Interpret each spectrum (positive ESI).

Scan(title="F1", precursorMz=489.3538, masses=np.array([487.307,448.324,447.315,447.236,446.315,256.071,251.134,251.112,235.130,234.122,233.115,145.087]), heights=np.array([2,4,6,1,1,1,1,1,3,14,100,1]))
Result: Tentative composition C28H50NaO5+. (p = 0.58). RT = 8.2 min

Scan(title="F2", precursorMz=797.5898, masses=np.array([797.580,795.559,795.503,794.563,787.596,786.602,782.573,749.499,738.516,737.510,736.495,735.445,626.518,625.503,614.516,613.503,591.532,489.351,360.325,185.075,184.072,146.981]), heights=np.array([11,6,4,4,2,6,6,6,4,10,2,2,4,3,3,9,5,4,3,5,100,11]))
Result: Tentative composition C45H83NO8P+. RT = 8.3 min

Scan(title="F3", precursorMz=519.3664, masses=np.array([519.369,517.391,517.321,516.366,476.349,429.359,318.224,317.247,265.142,263.172,263.127,263.066,262.132,261.142,260.124,236.124,235.125,226.109,225.108,225.065,223.123,211.088]), heights=np.array([19,26,5,3,2,2,2,4,2,3,5,2,4,5,2,3,3,11,100,6,2,3]), ion=["C29H52NaO6+ (precursor)","","","","","","","","","","","","","","","","","","C10H18NaO4+","","",""])
Result: Tentative composition C29H52NaO6+. This scan alone may not settle the call. (p = 0.72). RT = 8.5 min

Scan(title="F4", precursorMz=879.7147, masses=np.array([877.607,811.599,810.597,809.588,809.503,808.593,751.466,750.512,749.495,627.517,626.513,625.509,603.539,492.381,470.369,469.362,452.351,452.299,451.353,305.980,184.069,146.979]), heights=np.array([10,5,13,17,5,25,4,9,11,4,11,11,7,4,11,35,31,6,100,6,6,16]), ion=["","","","","","","","","","","","","C39H71O4+","","","C29H50NaO3+","","","","","",""])
Result: Tentative composition C58H96NaO4+. This scan alone may not settle the call. (p = 0.87). RT = 8.5 min

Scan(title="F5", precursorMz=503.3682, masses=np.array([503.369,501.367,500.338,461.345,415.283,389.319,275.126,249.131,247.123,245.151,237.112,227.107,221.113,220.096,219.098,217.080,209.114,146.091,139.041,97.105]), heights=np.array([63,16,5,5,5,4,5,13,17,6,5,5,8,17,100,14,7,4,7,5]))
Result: Candidate ion formulas, none certain: C26H51N2O7+, score 0.23. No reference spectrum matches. RT = 8.5 min

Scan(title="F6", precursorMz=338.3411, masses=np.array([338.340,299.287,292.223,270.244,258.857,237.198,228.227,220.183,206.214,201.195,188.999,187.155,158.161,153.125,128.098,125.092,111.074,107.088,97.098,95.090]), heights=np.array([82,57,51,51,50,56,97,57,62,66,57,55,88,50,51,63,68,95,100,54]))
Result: Ion formula C22H44NO+; adduct and structure open. This scan alone may not settle the call. Much of the strong signal is not assigned to this ion. RT = 8.8 min

Scan(title="F7", precursorMz=796.5815, masses=np.array([794.557,793.571,793.497,792.545,739.519,739.468,738.509,738.405,737.513,625.480,614.520,614.452,613.507,612.541,603.531,592.544,591.529,467.251,185.077,184.072,164.991,146.980]), heights=np.array([7,10,6,5,7,6,12,4,33,4,9,4,41,4,5,5,22,5,4,100,5,74]), ion=["","","","","","","C41H73NO8P+","","C42H74O8P+","","","C34H65NO6P+","","","C39H71O4+","","","","","C5H15NO4P+","",""])
Result: Tentative composition C45H83NO8P+. RT = 8.8 min

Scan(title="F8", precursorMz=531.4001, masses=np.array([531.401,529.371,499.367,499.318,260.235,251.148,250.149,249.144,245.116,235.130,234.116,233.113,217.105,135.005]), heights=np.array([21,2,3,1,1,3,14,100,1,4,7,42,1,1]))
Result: Tentative composition C33H55O5+. This scan alone may not settle the call. Much of the strong signal is not assigned to this ion. RT = 8.8 min

Scan(title="F9", precursorMz=808.5821, masses=np.array([808.581,806.555,805.551,804.545,752.529,751.527,750.513,749.508,628.536,627.533,626.584,626.515,625.516,605.548,604.535,603.531,603.433,465.222,185.074,184.071,164.986,146.980]), heights=np.array([34,4,5,2,2,8,12,25,2,7,3,14,35,4,5,15,2,2,2,100,2,53]), ion=["C46H83NO8P+ (precursor)","","","","","C43H76O8P+","","C43H74O8P+","","C41H71O4+","","","","","","","","","","C5H15NO4P+","",""])
Result: Probably PC 38:5, C46H82NO8P, as [M+H]+. This scan alone may not settle the call. (p = 0.71). RT = 8.9 min

Scan(title="F10", precursorMz=559.4316, masses=np.array([559.429,557.394,300.166,277.140,276.165,275.160,265.128,263.151,263.124,262.147,261.144,233.114,226.955]), heights=np.array([30,2,1,4,16,100,1,2,2,4,33,2,2]), ion=["C33H60NaO5+ (precursor)","","","C14H22NaO4+","","C15H24NaO3+","","","","","C14H22NaO3+","",""])
Result: Tentative composition C33H60NaO5+. (p = 0.77). RT = 8.9 min

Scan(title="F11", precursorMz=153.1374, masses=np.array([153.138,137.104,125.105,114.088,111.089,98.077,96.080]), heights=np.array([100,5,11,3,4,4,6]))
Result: Ion formula C9H17N2+; adduct and structure open. This scan alone may not settle the call. RT = 9.1 min

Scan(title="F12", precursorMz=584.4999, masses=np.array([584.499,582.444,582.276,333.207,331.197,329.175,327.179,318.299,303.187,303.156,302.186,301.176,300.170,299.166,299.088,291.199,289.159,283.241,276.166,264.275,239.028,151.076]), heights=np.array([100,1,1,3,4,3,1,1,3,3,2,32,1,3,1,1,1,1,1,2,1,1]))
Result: Tentative composition C38H66NO3+. This scan alone may not settle the call. RT = 9.1 min

Scan(title="F13", precursorMz=575.4244, masses=np.array([575.427,573.446,573.323,292.153,291.157,289.166,275.157,265.142,263.130,262.149,261.145,135.002]), heights=np.array([11,26,1,2,17,1,1,5,3,17,100,1]), ion=["C33H60NaO6+ (precursor)","","","","","","","","","","C14H22NaO3+",""])
Result: Likely formula C33H60O6 ([M+Na]+, ion C33H60NaO6+). This scan alone may not settle the call. (p = 0.70). RT = 9.1 min.
Possible structures for C33H60O6 [M+Na]+ (probability): tris(2-ethylhexyl) cyclohexane-1,2,4-tricarboxylate, CCCCC(CC)COC(=O)C1CCC(C(=O)OCC(CC)CCCC)C(C(=O)OCC(CC)CCCC)C1 (0.19) | tris(2-ethylhexyl) cyclohexane-1,3,5-tricarboxylate, CCCCC(CC)COC(=O)C1CC(C(=O)OCC(CC)CCCC)CC(C(=O)OCC(CC)CCCC)C1 (0.06) | other (0.75)

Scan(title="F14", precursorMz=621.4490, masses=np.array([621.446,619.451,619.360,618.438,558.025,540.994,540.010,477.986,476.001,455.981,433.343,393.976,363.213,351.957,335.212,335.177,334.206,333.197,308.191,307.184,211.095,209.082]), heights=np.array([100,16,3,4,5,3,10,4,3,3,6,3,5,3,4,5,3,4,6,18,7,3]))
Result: Tentative composition C38H62NaO5+. Another ion of the same compound would help confirm this. RT = 9.1 min

Scan(title="F15", precursorMz=685.4975, masses=np.array([685.501,683.484,683.397,682.484,431.274,431.238,430.241,429.263,417.247,405.227,403.229,402.232,401.228,401.090,400.217,399.208,386.233,385.246,377.231,375.211,333.197,319.155]), heights=np.array([46,7,2,2,2,3,1,2,2,2,5,24,100,1,1,7,2,2,1,1,7,1]), ion=["C40H70NaO7+ (precursor)","","","","","","","","","","","","C22H34NaO5+","","","","","","","","",""])
Result: Tentative composition C40H70NaO7+. (p = 0.64). RT = 9.3 min

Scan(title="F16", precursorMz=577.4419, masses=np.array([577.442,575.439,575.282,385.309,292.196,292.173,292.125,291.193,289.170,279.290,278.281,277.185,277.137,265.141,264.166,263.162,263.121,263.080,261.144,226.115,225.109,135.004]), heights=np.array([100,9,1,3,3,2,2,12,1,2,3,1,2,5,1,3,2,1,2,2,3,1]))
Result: Tentative composition C35H61O6+. This scan alone may not settle the call. RT = 9.3 min

Scan(title="F17", precursorMz=629.4709, masses=np.array([629.469,627.455,375.247,349.194,347.216,345.198,343.225,343.190,333.202,331.190,319.182,318.175,317.169,316.166,315.157]), heights=np.array([21,5,2,2,2,3,1,2,5,1,2,17,100,1,7]), ion=["C37H66NaO6+ (precursor)","","","","","","","","","","","","C17H26NaO4+","",""])
Result: Tentative composition C37H66NaO6+. This scan alone may not settle the call. (p = 0.72). RT = 9.3 min

Scan(title="F18", precursorMz=587.4606, masses=np.array([587.457,585.448,584.500,415.323,334.205,333.200,331.189,305.182,303.193,303.166,301.172,300.161,299.164,291.158,289.171,277.142,276.163,275.160,262.148,261.145,226.950,145.102]), heights=np.array([47,6,3,3,7,37,8,3,4,5,5,3,3,3,3,5,16,98,14,100,3,3]), ion=["C35H64NaO5+ (precursor)","","","","","C18H30NaO4+","C18H28NaO4+","","","","","","","","","","","C15H24NaO3+","","C14H22NaO3+","",""])
Result: Tentative composition C35H64NaO5+. (p = 0.59). RT = 9.3 min.
Possible structures for C35H64O5 [M+Na]+ (probability): CCCCCCCCCCCCCCCCC(O)C1CCC(C(O)CCCCCCCCC2=CC(C)OC2=O)O1 (0.08) | CCCCCCCCCCCCCCCCCCC(O)C1CCC(C(O)CCCCCCC2=CC(C)OC2=O)O1 (0.07) | CCCCCCCCCCCC(O)C1CCC(C(O)CCCCCCCCCCCCCC2=CC(C)OC2=O)O1 (0.04) | CCCCCCCCCCCCCC(O)C1CCC(C(O)CCCCCCCCCCCC2=CC(C)OC2=O)O1 (0.04) | other (0.77)

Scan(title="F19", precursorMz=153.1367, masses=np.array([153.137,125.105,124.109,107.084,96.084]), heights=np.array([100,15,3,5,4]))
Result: Ion formula C9H17N2+; adduct and structure open. This scan alone may not settle the call. RT = 9.4 min

Scan(title="F20", precursorMz=808.5797, masses=np.array([808.588,806.547,805.583,805.539,751.524,751.482,750.497,750.461,749.517,673.628,672.613,627.529,626.523,625.514,604.537,603.531,603.479,267.280,216.923,184.072,158.955,146.980]), heights=np.array([27,9,12,8,9,7,10,7,31,15,15,8,13,37,6,17,6,6,7,64,6,100]), ion=["C46H83NO8P+ (precursor)","","","","C43H76O8P+","","","","C43H74O8P+","","","","","","C35H75NO4P+","","","","","C5H15NO4P+","",""])
Result: Tentative composition C46H83NO8P+. Likely class: Glycerophospholipids. (p = 0.76). RT = 9.6 min

Scan(title="F21", precursorMz=657.5051, masses=np.array([657.501,655.496,655.404,402.271,401.265,401.194,375.249,375.205,374.240,373.236,361.234,359.211,349.188,347.207,346.209,345.205,333.204,319.176,318.176,317.171,316.154,315.151]), heights=np.array([33,12,3,10,28,4,9,4,4,8,9,4,2,5,3,4,7,5,27,100,4,14]), ion=["","","","","C23H38NaO4+","","","","","C21H34NaO4+","","","","","","","","","","C17H26NaO4+","",""])
Result: Tentative composition C39H70NaO6+. This scan alone may not settle the call. (p = 0.84). RT = 9.7 min

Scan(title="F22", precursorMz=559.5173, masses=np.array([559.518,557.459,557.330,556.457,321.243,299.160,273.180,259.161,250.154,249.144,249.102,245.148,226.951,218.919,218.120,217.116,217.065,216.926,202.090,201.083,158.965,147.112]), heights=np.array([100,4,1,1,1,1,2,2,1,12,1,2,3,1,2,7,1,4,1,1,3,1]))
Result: Likely inorganic or metal-containing ion. This scan alone may not settle the call. (p = 0.78). RT = 9.8 min

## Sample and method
Source given for the study: animalia
Acquired on: maXis
Preparation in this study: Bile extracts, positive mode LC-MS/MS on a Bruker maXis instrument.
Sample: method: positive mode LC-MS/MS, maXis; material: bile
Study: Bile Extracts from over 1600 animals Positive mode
